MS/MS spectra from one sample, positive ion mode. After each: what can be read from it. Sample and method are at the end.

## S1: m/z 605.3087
67.0546:23[C5H7+] 81.0700:27[C6H9+] 93.0698:18[C7H9+] 95.0854:32[C7H11+] 98.9842:39[H4O4P+] 104.1070:17 107.0856:16[C8H11+] 109.1012:18[C8H13+] 121.1012:26[C9H13+] 131.0855:15[C10H11+] 155.0104:100[C3H8O5P+] 271.2416:29[C20H31+] 289.2521:40[C20H33O+] 363.2894:37[C23H39O3+]
Best ion formula, uncertain: C29H50O11P+. (p = 0.71). Eluted at 6.1 min.

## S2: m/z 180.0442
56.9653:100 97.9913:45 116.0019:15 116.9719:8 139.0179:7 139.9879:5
Likely calcium adduct ion: CaC6H10N3O+. (p = 0.94). Eluted at 6.1 min.

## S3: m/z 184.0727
60.0812:13[C3H10N+ protonated trimethylamine] 60.9581:19 72.9374:10 84.9598:11 86.0965:60[C5H12N+] 90.9477:3 98.9841:3[H4O4P+] 101.9842:9 113.9638:11 118.9674:9 120.9650:4 124.9999:41[C2H6O4P+] 141.9833:6 184.0733:100[precursor]
[M]+ of C5H15NO4P, probably Phosphocholine, C[N+](C)(C)CCOP(=O)([O-])O. (p = 0.84). Eluted at 6.1 min.
Possible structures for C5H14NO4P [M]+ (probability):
0.84 Phosphocholine, C[N+](C)(C)CCOP(=O)([O-])O
0.16 something else

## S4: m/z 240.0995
57.0703:4[C4H9+] 69.0702:5[C5H9+] 81.0700:4[C6H9+] 83.0855:5[C6H11+] 86.0965:54[C5H12N+] 89.0598:3[C4H9O2+] 95.0855:5[C7H11+] 124.9999:57[C2H6O4P+] 181.0261:40[C5H10O5P+] 240.0996:100[precursor]
Tentatively C[N+](C)(C)CCOP(=O)(O)OCCC=O or a related isomer (C8H19NO5P, [M]+). Class: Organic phosphoric acids and derivatives. (p = 0.50). Eluted at 6.1 min.
Possible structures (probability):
0.30 Glycero-3-phosphocholine, C[N+](C)(C)CCOP(=O)([O-])OCC(O)CO as [M+H-H2O]+
0.21 C[N+](C)(C)CCOP(=O)(O)OCCC=O as [M]+
0.06 C[N+](C)(C)CCOP(=O)([O-])OCC1CO1 as [M+H]+
0.06 2-oxopropyl 2-(trimethylazaniumyl)ethyl phosphate, CC(=O)COP(=O)([O-])OCC[N+](C)(C)C as [M]+
0.37 something else

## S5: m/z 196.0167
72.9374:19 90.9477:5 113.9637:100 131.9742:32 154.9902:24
Reads as inorganic or metal-containing ion. (p = 0.80). Eluted at 6.2 min.

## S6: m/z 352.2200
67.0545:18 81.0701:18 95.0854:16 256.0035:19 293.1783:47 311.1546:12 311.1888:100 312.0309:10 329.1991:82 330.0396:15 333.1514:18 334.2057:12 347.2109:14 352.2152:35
Low-mass fragments fit 95.0854 C7H11+, 81.0701 C6H9+, 67.0545 C5H7+. Eluted at 6.2 min.

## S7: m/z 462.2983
67.0546:9[C5H7+] 69.0703:8[C5H9+] 81.0701:26[C6H9+] 93.0697:10[C7H9+] 95.0856:23[C7H11+] 98.9837:8[H4O4P+] 107.0860:8[C8H11+] 123.1161:9[C9H15+] 290.2835:67[C20H36N+] 308.2948:100[C20H38NO+] 309.2970:12 388.2626:9[C20H39NO4P+] 444.2839:40 462.2980:46[precursor]
Probably LPE O-18:3, C23H44NO6P, as [M+H]+. (p = 0.83). Eluted at 6.2 min.

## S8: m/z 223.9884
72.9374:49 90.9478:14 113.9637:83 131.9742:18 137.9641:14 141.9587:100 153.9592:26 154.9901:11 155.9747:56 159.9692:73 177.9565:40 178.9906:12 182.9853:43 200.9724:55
Reads as inorganic or metal-containing ion. (p = 0.80). Eluted at 6.2 min.

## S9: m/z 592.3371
86.0966:16[C5H12N+] 104.1070:100[C5H14NO+] 146.9818:17[C2H5NaO4P+] 533.2642:22[C27H43NaO7P+]
Tentatively the lipid LPC 22:5 (C30H52NO7P, [M+Na]+). (p = 0.57). Eluted at 6.2 min.

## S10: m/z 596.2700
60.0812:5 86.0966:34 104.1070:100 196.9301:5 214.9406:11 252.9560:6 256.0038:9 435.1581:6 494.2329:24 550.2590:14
Low-mass fragments fit 104.1070 C5H14NO+, 86.0966 C5H12N+. Often a marker: 104.1070 (choline); isomers are possible. Eluted at 6.2 min.

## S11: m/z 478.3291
57.0704:7[C4H9+] 71.0733:8 71.0859:6[C5H11+] 85.1015:4[C6H13+] 86.0966:95[C5H12N+] 95.0856:5[C7H11+] 124.9999:21[C2H6O4P+] 163.0156:33[C5H8O4P+] 181.0262:6[C5H10O5P+] 184.0733:8[C5H15NO4P+] 419.2565:13[C21H40O6P+] 478.3294:100[precursor]
Probably LPC 16:0, C24H50NO7P, as [M+H-H2O]+. (p = 0.82). Eluted at 6.3 min.

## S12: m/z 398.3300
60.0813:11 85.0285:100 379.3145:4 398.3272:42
Low-mass fragments fit 85.0285 C4H5O2+, 60.0813 C3H10N+. Often a marker: 85.0285 (the acylcarnitine marker); isomers are possible. Eluted at 6.3 min.

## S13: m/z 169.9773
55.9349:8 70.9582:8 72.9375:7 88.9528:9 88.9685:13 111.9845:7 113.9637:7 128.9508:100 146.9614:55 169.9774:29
Reads as inorganic or metal-containing ion. (p = 0.80). Eluted at 6.3 min.

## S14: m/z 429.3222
67.0546:20[C5H7+] 69.0339:69[C4H5O+] 69.0703:28[C5H9+] 81.0337:22[C5H5O+] 81.0700:30[C6H9+] 83.0493:35[C5H7O+] 83.0858:19[C6H11+] 95.0856:41[C7H11+] 97.1014:17[C7H13+] 109.1013:20[C8H13+] 111.0442:30[C6H7O2+] 121.1012:27[C9H13+] 129.0546:100[C6H9O3+] 147.0653:21[C6H11O4+]
Tentatively Sorbitan monooleate, CCCCCCCCC=CCCCCCCCC(=O)OCC(O)C1OCC(O)C1O or a related isomer (C24H44O6, [M+H]+). (p = 0.52). Eluted at 6.3 min.
Possible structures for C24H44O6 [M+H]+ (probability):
0.38 Sorbitan monooleate, CCCCCCCCC=CCCCCCCCC(=O)OCC(O)C1OCC(O)C1O
0.05 CCCCCCCCC=CCCCCCCCC(=O)OC(CO)C1OCC(O)C1O
0.57 something else

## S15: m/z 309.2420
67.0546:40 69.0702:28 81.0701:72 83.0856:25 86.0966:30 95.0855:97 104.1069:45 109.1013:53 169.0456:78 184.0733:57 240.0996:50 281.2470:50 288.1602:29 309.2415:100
Losses from the precursor: CO to 281.2470. Low-mass fragments fit 109.1013 C8H13+, 104.1069 C5H14NO+, 95.0855 C7H11+, 86.0966 C5H12N+, 83.0856 C6H11+, 81.0701 C6H9+, 69.0702 C5H9+, 67.0546 C5H7+. Often a marker: 104.1069 (choline); isomers are possible. Eluted at 6.3 min.

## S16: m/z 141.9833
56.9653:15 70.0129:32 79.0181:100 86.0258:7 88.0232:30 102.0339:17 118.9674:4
Low-mass fragments fit 79.0181 C5H3O+. Eluted at 6.3 min.

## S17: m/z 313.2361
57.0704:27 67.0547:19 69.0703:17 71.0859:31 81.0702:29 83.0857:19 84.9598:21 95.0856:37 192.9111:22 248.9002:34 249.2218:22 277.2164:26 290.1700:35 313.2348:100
Low-mass fragments fit 95.0856 C7H11+, 83.0857 C6H11+, 81.0702 C6H9+, 71.0859 C5H11+, 69.0703 C5H9+, 67.0547 C5H7+, 57.0704 C4H9+. Eluted at 6.3 min.

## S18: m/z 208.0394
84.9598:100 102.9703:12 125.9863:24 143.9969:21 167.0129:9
Likely calcium adduct ion: CaC7H10N3O2+. (p = 0.80). Eluted at 6.3 min.

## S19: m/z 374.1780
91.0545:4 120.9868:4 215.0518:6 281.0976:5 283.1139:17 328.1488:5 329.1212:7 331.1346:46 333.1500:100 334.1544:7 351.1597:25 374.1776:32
Reads as metal adduct ion. (p = 0.58). Eluted at 6.4 min.

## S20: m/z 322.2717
56.9652:4 81.0701:12[C6H9+] 83.0856:9[C6H11+] 91.0544:28[C7H7+] 95.0856:8[C7H11+] 121.1012:5[C9H13+] 169.0455:4 198.1276:4 240.0992:4 273.1848:11 281.1573:11 291.1956:13 301.1674:4 322.2722:100[precursor]
Likely formula C18H37NO2 ([M+Na]+, ion C18H37NNaO2+). This ion alone may not settle the call. (p = 0.86). Eluted at 6.4 min.

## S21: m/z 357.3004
55.0548:23[C4H7+] 67.0545:26[C5H7+] 69.0702:41[C5H9+] 81.0700:49[C6H9+] 83.0857:29[C6H11+] 84.9598:45 95.0855:61[C7H11+] 97.1012:32[C7H13+] 109.1010:43[C8H13+] 121.1013:47[C9H13+] 135.1168:30[C10H15+] 265.2524:42[C18H33O+] 320.2555:100 321.2586:32
The ion is C21H41O4+. Class: Glycerolipids. (p = 1.00). Eluted at 6.4 min.

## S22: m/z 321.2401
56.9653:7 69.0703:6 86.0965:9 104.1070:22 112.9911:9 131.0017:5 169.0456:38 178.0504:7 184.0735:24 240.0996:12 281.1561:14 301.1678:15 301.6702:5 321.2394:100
Low-mass fragments fit 104.1070 C5H14NO+, 86.0965 C5H12N+, 69.0703 C5H9+. Often a marker: 104.1070 (choline); isomers are possible. Eluted at 6.4 min.

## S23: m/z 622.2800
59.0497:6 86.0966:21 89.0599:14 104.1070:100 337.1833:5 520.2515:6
Low-mass fragments fit 104.1070 C5H14NO+, 89.0599 C4H9O2+, 86.0966 C5H12N+, 59.0497 C3H7O+. Often a marker: 104.1070 (choline); isomers are possible. Eluted at 6.4 min.

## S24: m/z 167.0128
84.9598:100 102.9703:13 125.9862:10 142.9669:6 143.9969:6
Reads as inorganic or metal-containing ion. (p = 0.80). Eluted at 6.4 min.

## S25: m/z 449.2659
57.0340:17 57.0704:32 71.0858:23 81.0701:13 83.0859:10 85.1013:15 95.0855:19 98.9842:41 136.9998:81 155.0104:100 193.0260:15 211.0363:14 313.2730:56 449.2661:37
Candidate ion formulas, none certain: C22H42O7P+ (98% of fragment height). Low-mass fragments fit 95.0855 C7H11+, 85.1013 C6H13+, 83.0859 C6H11+, 81.0701 C6H9+, 71.0858 C5H11+, 57.0704 C4H9+, 57.0340 C3H5O+. Eluted at 6.5 min.

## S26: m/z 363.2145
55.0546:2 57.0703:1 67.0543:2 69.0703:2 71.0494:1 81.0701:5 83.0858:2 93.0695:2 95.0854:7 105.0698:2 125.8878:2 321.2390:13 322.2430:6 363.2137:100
Low-mass fragments fit 105.0698 C8H9+, 95.0854 C7H11+, 93.0695 C7H9+, 83.0858 C6H11+, 81.0701 C6H9+, 71.0494 C4H7O+, 69.0703 C5H9+, 67.0543 C5H7+, 57.0703 C4H9+, 55.0546 C4H7+. Eluted at 6.5 min.

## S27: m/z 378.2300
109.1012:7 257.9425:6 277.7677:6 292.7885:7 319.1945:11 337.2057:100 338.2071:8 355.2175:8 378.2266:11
Candidate ion formulas, none certain: C18H36NO5S+ (55% of fragment height). Low-mass fragments fit 109.1012 C8H13+. Eluted at 6.5 min.

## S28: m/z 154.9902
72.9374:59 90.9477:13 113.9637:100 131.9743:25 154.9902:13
Reads as inorganic or metal-containing ion. (p = 0.80). Eluted at 6.5 min.

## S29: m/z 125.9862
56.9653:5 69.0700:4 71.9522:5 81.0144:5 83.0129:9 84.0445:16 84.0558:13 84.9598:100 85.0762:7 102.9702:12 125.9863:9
Reads as inorganic or metal-containing ion. (p = 0.80). Eluted at 6.5 min.

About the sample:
Organism or sample type: Mus musculus
Mass spectrometer: Q Exactive
Run details: strain: C57BL/6N; extract: methanol-water (4:1); method: C18 reverse phase, positive mode, Q Exactive; material: serum; health: healthy; treatment: control (no sleep deprivation)
Project: ONR Primary - plasma
Keywords: sleep, GNPS, plasma, metabolomics
